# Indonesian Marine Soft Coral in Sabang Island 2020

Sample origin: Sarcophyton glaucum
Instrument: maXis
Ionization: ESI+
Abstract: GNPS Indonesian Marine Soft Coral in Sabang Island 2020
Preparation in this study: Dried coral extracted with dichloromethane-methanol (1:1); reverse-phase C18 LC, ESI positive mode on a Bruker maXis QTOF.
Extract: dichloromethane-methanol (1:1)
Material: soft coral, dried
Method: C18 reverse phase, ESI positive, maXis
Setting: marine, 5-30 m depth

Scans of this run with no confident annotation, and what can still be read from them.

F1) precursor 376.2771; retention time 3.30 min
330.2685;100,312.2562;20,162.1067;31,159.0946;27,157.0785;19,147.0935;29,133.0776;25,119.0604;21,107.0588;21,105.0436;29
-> Small ions: 119.0604 C7H7N2+. No confident formula. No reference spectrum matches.

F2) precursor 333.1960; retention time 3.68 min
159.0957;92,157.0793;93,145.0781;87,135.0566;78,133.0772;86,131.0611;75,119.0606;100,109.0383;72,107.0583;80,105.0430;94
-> Small ions: 119.0606 C7H7N2+. No confident formula. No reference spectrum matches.

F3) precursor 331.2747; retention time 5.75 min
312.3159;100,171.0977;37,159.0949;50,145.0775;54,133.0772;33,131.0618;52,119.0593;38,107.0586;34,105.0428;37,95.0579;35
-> No confident formula. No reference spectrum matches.

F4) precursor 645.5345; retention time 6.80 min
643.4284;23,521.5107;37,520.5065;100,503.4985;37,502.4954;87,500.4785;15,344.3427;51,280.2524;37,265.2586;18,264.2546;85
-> No confident formula. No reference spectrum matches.

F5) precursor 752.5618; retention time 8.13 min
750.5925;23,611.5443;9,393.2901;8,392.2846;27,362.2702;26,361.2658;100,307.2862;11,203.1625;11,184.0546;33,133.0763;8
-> No confident formula. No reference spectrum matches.

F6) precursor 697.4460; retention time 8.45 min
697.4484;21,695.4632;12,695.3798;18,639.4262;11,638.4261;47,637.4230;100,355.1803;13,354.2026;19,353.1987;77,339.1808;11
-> Precursor loses C2H4O2 to 637.4230. No confident formula. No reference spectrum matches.

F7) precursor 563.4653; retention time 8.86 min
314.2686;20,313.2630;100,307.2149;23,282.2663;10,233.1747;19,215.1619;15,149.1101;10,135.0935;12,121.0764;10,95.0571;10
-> No confident formula. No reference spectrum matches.

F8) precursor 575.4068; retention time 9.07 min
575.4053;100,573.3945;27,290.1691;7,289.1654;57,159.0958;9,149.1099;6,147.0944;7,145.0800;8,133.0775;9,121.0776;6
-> No confident formula. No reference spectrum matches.

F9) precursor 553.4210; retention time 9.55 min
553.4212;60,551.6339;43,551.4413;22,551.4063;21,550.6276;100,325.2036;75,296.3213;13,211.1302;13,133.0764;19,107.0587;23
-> No confident formula. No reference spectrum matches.

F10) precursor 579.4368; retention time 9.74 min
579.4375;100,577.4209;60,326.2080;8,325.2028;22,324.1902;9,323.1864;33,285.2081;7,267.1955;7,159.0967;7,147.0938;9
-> No confident formula. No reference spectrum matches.

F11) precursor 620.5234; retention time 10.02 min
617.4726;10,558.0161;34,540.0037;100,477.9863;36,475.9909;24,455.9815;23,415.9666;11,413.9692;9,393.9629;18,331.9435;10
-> Likely inorganic or metal-containing ion.

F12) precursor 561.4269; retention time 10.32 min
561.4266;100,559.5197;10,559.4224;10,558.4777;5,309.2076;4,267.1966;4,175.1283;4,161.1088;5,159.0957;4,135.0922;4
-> Small ions: 135.0922 C8H11N2+. No confident formula. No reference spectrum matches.

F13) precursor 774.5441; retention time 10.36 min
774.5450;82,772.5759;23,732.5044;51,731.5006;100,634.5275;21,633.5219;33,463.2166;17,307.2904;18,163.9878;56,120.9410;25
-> Precursor loses C2H8NO4P to 633.5219. No confident formula. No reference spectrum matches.

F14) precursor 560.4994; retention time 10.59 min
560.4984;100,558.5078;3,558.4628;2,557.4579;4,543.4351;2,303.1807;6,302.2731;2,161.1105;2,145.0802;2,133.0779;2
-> No confident formula. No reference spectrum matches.

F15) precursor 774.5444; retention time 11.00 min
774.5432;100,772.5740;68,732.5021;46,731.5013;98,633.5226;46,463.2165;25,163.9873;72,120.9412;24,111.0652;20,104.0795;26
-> Precursor loses C2H8NO4P to 633.5226. No confident formula. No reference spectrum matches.

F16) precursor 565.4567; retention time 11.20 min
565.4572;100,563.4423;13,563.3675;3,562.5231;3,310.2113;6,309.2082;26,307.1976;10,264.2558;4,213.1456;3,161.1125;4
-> No confident formula. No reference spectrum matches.

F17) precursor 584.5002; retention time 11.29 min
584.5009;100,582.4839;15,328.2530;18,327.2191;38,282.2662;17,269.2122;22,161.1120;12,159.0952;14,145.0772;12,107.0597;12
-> No confident formula. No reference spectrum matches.

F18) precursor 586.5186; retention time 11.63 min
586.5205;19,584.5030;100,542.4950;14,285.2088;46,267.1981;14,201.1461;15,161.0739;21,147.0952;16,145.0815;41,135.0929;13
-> No confident formula. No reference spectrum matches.

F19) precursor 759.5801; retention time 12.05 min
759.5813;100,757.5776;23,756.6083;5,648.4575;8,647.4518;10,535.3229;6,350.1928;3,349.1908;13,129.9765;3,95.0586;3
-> No confident formula. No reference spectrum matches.

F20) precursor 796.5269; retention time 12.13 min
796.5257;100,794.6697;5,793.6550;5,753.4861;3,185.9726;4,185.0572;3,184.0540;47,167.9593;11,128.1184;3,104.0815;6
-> Small ions: 128.1184 C6H14N3+, 104.0815 C3H10N3O+. No confident formula. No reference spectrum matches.
